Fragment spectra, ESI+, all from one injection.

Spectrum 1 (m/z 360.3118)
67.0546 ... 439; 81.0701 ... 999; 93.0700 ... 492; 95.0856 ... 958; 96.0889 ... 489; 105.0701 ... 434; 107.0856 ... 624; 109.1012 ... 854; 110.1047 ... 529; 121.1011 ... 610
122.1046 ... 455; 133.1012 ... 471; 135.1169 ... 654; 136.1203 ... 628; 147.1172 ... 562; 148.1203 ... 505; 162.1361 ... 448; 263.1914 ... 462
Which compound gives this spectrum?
Ion formula probably C20H42NO4+. A better scan would help confirm this. Retention time: 4.7 min.

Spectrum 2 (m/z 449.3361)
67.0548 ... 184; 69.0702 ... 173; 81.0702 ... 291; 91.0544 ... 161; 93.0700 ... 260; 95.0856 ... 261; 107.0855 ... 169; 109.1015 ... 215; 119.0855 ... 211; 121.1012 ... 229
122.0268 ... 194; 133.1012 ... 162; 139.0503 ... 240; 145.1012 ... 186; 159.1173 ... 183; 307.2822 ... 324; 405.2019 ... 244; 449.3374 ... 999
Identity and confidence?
Low-mass fragments fit 159.1173 C12H15+, 145.1012 C11H13+, 139.0503 C6H7N2O2+, 119.0855 C9H11+, 109.1015 C8H13+, 107.0855 C8H11+, 95.0856 C7H11+, 93.0700 C7H9+, 91.0544 C7H7+, 81.0702 C6H9+, 69.0702 C5H9+, 67.0548 C5H7+. Commonly read as 91.0544 (benzyl or tropylium), though other structures fit. Retention time: 4.9 min.

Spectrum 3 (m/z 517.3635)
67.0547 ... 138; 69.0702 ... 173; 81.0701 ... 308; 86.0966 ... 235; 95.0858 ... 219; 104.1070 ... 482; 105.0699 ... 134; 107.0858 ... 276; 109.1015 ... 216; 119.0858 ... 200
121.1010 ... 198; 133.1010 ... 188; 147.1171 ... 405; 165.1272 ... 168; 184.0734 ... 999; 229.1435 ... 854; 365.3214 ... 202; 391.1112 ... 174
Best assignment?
Low-mass fragments fit 147.1171 C11H15+, 119.0858 C9H11+, 109.1015 C8H13+, 107.0858 C8H11+, 105.0699 C8H9+, 104.1070 C5H14NO+, 95.0858 C7H11+, 86.0966 C5H12N+, 81.0701 C6H9+, 69.0702 C5H9+, 67.0547 C5H7+. Commonly read as 104.1070 (choline), though other structures fit. Tentative formulas, best first: C30H49N2O5+ (92% of fragment height). Retention time: 4.9 min.

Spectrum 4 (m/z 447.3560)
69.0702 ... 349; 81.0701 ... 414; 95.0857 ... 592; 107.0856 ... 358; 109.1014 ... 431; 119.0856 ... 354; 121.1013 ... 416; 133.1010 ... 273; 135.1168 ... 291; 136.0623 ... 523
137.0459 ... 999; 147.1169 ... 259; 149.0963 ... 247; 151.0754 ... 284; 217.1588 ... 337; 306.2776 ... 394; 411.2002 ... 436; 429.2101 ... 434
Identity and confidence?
Low-mass fragments fit 149.0963 C10H13O+, 147.1169 C11H15+, 135.1168 C10H15+, 119.0856 C9H11+, 109.1014 C8H13+, 107.0856 C8H11+, 95.0857 C7H11+, 81.0701 C6H9+, 69.0702 C5H9+. Retention time: 4.9 min.

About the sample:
Organism: Mus musculus
Acquired on: Q Exactive
Preparation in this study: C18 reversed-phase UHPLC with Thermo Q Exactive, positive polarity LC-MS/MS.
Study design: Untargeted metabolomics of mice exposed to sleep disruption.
Run details: strain: C57BL/6N; treatment: sleep disruption (group not specified); method: C18 reversed-phase UHPLC, positive mode, Q Exactive
Project: ONR MouseStudy
